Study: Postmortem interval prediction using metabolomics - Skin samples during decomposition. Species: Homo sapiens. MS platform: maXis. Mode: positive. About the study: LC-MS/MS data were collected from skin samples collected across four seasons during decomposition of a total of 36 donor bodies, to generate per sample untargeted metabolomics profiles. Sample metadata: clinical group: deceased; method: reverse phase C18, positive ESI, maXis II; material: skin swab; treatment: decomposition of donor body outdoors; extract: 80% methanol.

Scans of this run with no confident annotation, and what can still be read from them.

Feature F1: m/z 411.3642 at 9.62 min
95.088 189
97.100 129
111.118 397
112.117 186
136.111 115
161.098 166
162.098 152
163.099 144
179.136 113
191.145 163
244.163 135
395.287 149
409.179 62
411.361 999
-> Best ion formula, uncertain: C29H47O+. A better scan would help confirm this.

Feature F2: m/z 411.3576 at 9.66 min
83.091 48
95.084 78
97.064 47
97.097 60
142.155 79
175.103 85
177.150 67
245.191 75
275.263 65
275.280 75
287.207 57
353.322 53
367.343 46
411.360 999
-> Best ion formula, uncertain: C29H47O+. A better scan would help confirm this.

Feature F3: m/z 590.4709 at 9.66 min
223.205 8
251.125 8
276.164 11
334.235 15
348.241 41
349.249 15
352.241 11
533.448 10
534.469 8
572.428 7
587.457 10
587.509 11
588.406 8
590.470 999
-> Best ion formula, uncertain: C34H65NNaO5+. Another ion of the same compound would help confirm this.

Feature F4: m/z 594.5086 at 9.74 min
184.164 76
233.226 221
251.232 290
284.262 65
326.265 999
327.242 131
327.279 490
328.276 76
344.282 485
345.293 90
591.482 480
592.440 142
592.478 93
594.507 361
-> Best ion formula, uncertain: C36H68NO5+.

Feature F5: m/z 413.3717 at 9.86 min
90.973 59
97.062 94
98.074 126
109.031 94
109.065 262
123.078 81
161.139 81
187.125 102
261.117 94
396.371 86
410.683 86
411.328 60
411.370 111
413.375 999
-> Best ion formula, uncertain: C29H49O+. A better scan would help confirm this.

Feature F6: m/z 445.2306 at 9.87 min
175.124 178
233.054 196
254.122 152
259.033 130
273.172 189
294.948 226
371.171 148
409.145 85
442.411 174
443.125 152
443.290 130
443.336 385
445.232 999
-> Best ion formula, uncertain: C20H39NaO7P+. A better scan would help confirm this.

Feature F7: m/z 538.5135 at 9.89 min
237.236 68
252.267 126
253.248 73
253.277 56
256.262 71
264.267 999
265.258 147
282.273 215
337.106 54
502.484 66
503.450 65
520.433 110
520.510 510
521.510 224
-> A weak lead: Cer 34:1;O2, C34H67NO3, [M+H]+. (p = 0.70).
Annotated peaks: 252.267: C17H34N+; 256.262: C16H34NO+; 264.267: C18H34N+; 520.510: C34H66NO2+

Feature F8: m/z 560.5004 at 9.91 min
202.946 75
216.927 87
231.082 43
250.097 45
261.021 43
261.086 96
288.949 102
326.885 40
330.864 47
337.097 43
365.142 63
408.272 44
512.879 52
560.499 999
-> Best ion formula, uncertain: C34H67NNaO3+. Another ion of the same compound would help confirm this.

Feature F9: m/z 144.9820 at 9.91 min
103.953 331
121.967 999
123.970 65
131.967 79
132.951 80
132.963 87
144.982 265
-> Best ion formula, uncertain: C5H2N2NaS+. A better scan would help confirm this. Much of the strong signal is not assigned to this ion.

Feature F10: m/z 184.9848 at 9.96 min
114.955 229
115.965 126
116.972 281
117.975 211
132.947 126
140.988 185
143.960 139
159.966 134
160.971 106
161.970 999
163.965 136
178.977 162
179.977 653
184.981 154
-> Likely inorganic or metal-containing ion. A better scan would help confirm this. (p = 0.78)

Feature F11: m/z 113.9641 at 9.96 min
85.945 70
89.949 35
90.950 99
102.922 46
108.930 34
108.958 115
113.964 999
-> Likely iron adduct ion: FeC2H4NO+. A better scan would help confirm this. (p = 0.95)

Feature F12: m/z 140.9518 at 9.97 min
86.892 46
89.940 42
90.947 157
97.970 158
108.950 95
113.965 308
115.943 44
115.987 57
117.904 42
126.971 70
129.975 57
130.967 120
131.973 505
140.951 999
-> Likely inorganic or metal-containing ion. A better scan would help confirm this. (p = 0.78)

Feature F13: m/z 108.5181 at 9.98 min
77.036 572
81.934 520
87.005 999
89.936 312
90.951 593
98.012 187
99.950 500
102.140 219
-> Likely inorganic or metal-containing ion. A better scan would help confirm this. (p = 0.75)

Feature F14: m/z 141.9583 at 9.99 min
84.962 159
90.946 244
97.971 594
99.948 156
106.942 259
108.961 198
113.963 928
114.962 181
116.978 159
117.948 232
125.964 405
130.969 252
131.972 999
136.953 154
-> Likely inorganic or metal-containing ion. (p = 0.80)

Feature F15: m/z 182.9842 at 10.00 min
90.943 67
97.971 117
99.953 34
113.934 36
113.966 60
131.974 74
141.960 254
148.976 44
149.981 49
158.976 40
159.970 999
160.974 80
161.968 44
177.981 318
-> Likely inorganic or metal-containing ion. (p = 0.80)
